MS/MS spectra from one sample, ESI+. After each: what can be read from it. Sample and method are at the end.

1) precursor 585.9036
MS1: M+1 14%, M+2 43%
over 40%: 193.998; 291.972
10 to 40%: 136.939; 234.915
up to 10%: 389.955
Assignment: Reads as inorganic or metal-containing ion. (p = 0.80). Retention time: 292 s.

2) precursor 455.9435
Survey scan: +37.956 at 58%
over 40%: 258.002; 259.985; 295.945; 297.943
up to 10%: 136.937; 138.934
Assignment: Reads as inorganic or metal-containing ion. (p = 0.80). Retention time: 292 s.

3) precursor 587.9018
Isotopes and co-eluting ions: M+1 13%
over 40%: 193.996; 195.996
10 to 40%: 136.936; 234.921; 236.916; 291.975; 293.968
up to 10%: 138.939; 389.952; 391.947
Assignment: Reads as inorganic or metal-containing ion. (p = 0.80). Retention time: 292 s.

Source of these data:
Sample origin: Homo sapiens
Acquired on: ABI Sciex 6600 TripleTOF
Genotype: wild type
Material: Cultured cells
Strain: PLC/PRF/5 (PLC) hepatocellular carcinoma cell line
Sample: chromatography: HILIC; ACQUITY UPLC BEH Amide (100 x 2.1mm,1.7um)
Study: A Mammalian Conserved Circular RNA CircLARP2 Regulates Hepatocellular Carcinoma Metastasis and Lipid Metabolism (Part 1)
